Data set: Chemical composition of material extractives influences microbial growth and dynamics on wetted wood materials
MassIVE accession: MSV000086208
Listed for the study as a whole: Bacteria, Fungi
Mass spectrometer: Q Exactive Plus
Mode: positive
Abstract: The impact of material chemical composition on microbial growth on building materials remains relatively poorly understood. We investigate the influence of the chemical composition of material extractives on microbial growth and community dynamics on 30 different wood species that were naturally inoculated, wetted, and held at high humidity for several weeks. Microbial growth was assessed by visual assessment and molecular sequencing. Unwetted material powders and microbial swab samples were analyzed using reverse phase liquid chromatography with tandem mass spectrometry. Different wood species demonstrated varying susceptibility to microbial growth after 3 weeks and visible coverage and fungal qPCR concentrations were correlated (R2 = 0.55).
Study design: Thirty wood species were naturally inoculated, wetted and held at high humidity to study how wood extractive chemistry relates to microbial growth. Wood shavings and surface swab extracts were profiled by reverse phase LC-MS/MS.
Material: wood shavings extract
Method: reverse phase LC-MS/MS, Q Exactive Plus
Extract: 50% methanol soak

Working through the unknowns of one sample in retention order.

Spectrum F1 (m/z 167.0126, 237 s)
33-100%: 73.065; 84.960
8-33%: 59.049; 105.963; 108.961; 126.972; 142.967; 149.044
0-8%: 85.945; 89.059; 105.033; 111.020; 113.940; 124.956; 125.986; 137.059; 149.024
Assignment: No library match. No formula scored well. Fragments with one fitting formula: 59.049 C3H7O+.

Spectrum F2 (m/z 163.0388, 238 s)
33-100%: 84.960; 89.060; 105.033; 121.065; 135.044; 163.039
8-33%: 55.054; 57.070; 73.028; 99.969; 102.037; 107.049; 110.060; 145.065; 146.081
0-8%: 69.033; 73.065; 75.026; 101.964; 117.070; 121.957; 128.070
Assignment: Composition C9H7O3+; not identified further.

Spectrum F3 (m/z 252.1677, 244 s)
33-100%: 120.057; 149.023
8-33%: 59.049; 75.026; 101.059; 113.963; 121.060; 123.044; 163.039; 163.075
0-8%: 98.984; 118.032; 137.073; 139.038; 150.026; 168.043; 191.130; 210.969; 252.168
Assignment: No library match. No formula scored well. Fragments with one fitting formula: 101.059 C5H9O2+, 59.049 C3H7O+.

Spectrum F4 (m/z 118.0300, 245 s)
33-100%: 75.026 [C3H7S+ (loss of HNCO)]
8-33%: 76.025; 91.054; 93.036
0-8%: 59.049 [C3H7O+ (loss of CHNS)]; 76.029; 77.005 [C2H5OS+ (loss of C2H3N)]; 77.023; 89.042; 89.059; 92.052
Assignment: Ion formula probably C4H8NOS+. Estimated probability 0.84.

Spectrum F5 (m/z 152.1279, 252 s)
33-100%: 73.065 [C4H9O+ (loss of C2H9NO2)]; 89.060 [C4H9O2+ (loss of C2H9NO)]; 135.101 [C6H15O3+ (loss of NH3)]
8-33%: 117.091 [C6H13O2+ (loss of H2O + NH3)]
0-8%: 74.068; 93.070; 111.968; 123.044; 125.060
Assignment: [M+NH4]+ of C6H14O3; best candidate, uncertain: 2-(2-Ethoxyethoxy)ethanol, CCOCCOCCO. Likely class: Organooxygen compounds. Estimated probability 0.50.
Possible structures for C6H14O3 [M+NH4]+ (probability): 2-(2-Ethoxyethoxy)ethanol, CCOCCOCCO: 0.50; not listed: 0.50

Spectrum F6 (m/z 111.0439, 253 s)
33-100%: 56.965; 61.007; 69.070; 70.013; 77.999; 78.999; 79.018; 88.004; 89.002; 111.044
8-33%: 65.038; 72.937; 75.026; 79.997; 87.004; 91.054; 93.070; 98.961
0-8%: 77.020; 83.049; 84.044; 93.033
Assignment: Likely formula C6H6O2 ([M+H]+, ion C6H7O2+). Much of the strong signal is not assigned to this ion.

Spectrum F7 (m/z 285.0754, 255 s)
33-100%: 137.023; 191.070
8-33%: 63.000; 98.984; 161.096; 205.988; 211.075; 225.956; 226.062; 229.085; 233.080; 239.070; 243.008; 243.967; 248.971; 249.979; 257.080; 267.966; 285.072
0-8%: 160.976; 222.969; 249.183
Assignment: Composition C16H13O5+; not identified further.

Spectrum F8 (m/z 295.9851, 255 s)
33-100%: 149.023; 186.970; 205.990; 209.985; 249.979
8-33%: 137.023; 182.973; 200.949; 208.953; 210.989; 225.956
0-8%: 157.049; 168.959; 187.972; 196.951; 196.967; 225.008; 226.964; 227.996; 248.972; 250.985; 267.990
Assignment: Reads as inorganic or metal-containing ion. Estimated probability 0.65.

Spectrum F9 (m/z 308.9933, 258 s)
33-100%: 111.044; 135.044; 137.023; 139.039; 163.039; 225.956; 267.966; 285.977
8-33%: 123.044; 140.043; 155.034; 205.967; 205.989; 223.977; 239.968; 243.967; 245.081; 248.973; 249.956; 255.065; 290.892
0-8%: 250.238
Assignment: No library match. No formula scored well. Precursor loses C2H4O2 to 248.973.

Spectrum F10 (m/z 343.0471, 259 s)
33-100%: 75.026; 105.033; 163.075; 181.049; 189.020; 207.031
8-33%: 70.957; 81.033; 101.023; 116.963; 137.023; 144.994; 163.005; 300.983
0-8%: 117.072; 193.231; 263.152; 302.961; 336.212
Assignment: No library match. No formula scored well. Fragments with one fitting formula: 101.023 C4H5O3+, 81.033 C5H5O+.

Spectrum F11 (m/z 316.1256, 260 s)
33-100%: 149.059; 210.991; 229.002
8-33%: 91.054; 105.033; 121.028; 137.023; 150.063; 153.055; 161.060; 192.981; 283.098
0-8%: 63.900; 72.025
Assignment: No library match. No formula scored well. Fragments with one fitting formula: 153.055 C8H9O3+, 91.054 C7H7+.

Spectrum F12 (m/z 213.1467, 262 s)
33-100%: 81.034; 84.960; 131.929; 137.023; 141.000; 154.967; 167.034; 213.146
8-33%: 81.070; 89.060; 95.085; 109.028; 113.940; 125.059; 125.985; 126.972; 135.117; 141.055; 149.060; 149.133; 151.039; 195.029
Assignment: Ion formula probably C10H22NaO3+. Another ion of the same compound would help confirm this. Much of the strong signal is not assigned to this ion.

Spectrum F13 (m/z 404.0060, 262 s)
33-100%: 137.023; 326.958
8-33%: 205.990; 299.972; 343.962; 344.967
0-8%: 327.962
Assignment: Reads as inorganic or metal-containing ion. Estimated probability 0.80.

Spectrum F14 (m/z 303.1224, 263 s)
33-100%: 69.070 [C5H9+]; 107.049 [C7H7O+]; 111.117; 167.070 [C9H11O3+]; 286.220
8-33%: 75.026; 137.023 [C7H5O3+]; 151.039 [C8H7O3+]; 191.070 [C11H11O3+]; 211.076; 217.981; 239.973
0-8%: 97.029 [C5H5O2+]; 149.059 [C9H9O2+]; 165.055 [C9H9O3+]; 183.080 [C13H11O+]; 190.871; 208.884; 213.984; 243.102 [C15H15O3+ (loss of C2H4O2)]; 256.847; 257.983
Assignment: Likely formula C17H18O5 ([M+H]+, ion C17H19O5+). Estimated probability 0.81.
Possible structures for C17H18O5 [M+H]+ (probability): COc1ccc(C2COc3cc(O)ccc3C2)c(OC)c1O: 0.24; Sphaerosin, COc1c(O)ccc(C2COc3cc(O)ccc3C2)c1OC: 0.08; 3-(2-Hydroxy-3,4-dimethoxyphenyl)-7-chromanol, COc1ccc(C2COc3cc(O)ccc3C2)c(O)c1OC: 0.04; not listed: 0.64

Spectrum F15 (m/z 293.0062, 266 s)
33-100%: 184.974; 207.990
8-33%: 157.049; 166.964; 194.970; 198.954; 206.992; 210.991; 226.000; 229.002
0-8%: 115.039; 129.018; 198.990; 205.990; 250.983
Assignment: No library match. No formula scored well. Fragments with one fitting formula: 129.018 C5H5O4+, 115.039 C5H7O3+.
